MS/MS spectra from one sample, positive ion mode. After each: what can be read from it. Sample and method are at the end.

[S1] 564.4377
VERY STRONG, above 50% of base peak: 104.1069 [C5H14NO+]
STRONG, 15-50%: 564.4382 [C30H63NO6P+ (precursor)], 86.0963 [C5H12N+], 184.0731 [C5H15NO4P+], 124.9998 [C2H6O4P+]
MEDIUM, 4-15%: 60.0809 [C3H10N+], 71.0730
Interpretation: C30H63NO6P+; most likely C30H62NO6P as [M+H]+. No structure assigned. Likely class: Glycerophospholipids. Confidence 0.94. RT 534 s.

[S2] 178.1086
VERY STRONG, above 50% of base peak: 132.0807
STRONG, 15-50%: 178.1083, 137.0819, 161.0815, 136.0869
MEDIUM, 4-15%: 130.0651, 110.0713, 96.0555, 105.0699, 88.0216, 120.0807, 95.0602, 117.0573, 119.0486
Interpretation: Composition C8H12N5+; not identified further. RT 594 s.

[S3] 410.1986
VERY STRONG, above 50% of base peak: 220.0789 [C12H14NOS+], 392.1875 [C21H30NO4S+ (H2O lost)], 95.0856 [C7H11+]
STRONG, 15-50%: 360.1627 [C20H26NO3S+ (CH6O2 lost)], 210.0582 [C10H12NO2S+], 81.0699 [C6H9+], 113.0961 [C7H13O+], 236.0744 [C12H14NO2S+], 177.0369 [C10H9OS+], 178.0451 [C10H10OS+•], 79.0542 [C6H7+], 93.0698 [C7H9+], 222.0584 [C11H12NO2S+], 286.1405
Interpretation: Tentative composition C21H32NO5S+. Confidence 0.57. RT 378 s.

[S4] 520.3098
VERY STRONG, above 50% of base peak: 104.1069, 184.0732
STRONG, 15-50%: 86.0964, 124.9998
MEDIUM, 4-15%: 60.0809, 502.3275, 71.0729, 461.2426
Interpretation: Small ions: 104.1069 C5H14NO+, 86.0964 C5H12N+, 60.0809 C3H10N+. Often a marker: 104.1069 (choline); isomers are possible. RT 462 s.

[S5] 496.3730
VERY STRONG, above 50% of base peak: 104.1069 [C5H14NO+], 184.0731 [C5H15NO4P+]
STRONG, 15-50%: 86.0963 [C5H12N+], 124.9997 [C2H6O4P+], 60.0809 [C3H10N+]
MEDIUM, 4-15%: 478.3289, 71.0729
Interpretation: Tentatively the lipid LPC O-17:0 (C25H54NO6P, [M+H]+). Confidence 0.58. RT 482 s.

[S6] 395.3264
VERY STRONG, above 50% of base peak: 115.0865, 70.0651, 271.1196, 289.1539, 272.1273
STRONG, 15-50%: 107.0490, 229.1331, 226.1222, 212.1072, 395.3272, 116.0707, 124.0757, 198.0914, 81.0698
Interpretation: Likely the lipid FA 18:2 amide of ornithine (C23H42N2O3, [M+H]+). RT 393 s.

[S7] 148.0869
VERY STRONG, above 50% of base peak: 148.0867 [C8H10N3+ (precursor)], 105.0698
STRONG, 15-50%: 107.0603 [C6H7N2+ (C2H3N lost)], 67.0291 [C3H3N2+ (C5H7N lost)], 66.0338 [C4H4N+ (C4H6N2 lost)]
MEDIUM, 4-15%: 125.0708, 108.0681, 123.9644
WEAK, below 4%: 91.0540 [C7H7+ (CH3N3 lost)], 124.9674, 64.9271, 103.0541, 122.0708 [C6H8N3+ (C2H2 lost)], 80.0494 [C5H6N+ (C3H4N2 lost)]
Interpretation: Composition C8H10N3+; not identified further. Confidence 1.00. RT 571 s.

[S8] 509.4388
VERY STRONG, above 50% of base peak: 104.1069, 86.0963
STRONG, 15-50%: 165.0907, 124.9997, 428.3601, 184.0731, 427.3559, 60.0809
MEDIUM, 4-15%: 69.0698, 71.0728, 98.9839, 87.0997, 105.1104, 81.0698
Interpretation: Composition C31H58NO4+; not identified further. Likely class: Prenol lipids. The selected precursor is its M+1 isotope peak. Confidence 0.97. RT 518 s.

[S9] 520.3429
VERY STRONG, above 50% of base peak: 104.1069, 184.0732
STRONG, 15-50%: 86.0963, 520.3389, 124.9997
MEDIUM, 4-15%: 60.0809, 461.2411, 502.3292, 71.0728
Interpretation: Formula candidates: C33H46NO4+ 0.85. If C33H46NO4+: fragments: 502.3292 C33H44NO3+, 104.1069 C5H14NO+, 86.0963 C5H12N+, 60.0809 C3H10N+. RT 466 s.

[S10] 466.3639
VERY STRONG, above 50% of base peak: 84.0807 [C5H10N+], 466.3632 [C26H48N3O4+ (precursor)]
STRONG, 15-50%: 129.1022 [C6H13N2O+], 130.0862 [C6H12NO2+], 147.1126 [C6H15N2O2+]
MEDIUM, 4-15%: 67.0543 [C5H7+], 95.0853 [C7H11+], 81.0697 [C6H9+]
Interpretation: Tentative composition C26H48N3O4+. Confidence 0.85. RT 391 s.

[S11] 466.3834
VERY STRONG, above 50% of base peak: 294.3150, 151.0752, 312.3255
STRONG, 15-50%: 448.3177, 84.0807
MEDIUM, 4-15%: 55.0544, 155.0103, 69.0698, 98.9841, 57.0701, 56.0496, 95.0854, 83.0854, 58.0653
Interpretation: Small ions: 95.0854 C7H11+, 84.0807 C5H10N+, 83.0854 C6H11+, 69.0698 C5H9+, 58.0653 C3H8N+, 57.0701 C4H9+, 56.0496 C3H6N+, 55.0544 C4H7+. Often a marker: 84.0807 (lysine or pipecolate immonium); isomers are possible. RT 495 s.

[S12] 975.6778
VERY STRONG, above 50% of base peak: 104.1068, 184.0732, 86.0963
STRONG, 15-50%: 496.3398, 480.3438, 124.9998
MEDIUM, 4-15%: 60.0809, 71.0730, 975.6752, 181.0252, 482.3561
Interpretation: Small ions: 104.1068 C5H14NO+, 86.0963 C5H12N+, 60.0809 C3H10N+. Often a marker: 104.1068 (choline); isomers are possible. RT 460 s.

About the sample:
Sample origin: Mus musculus
Acquired on: Q Exactive
Project: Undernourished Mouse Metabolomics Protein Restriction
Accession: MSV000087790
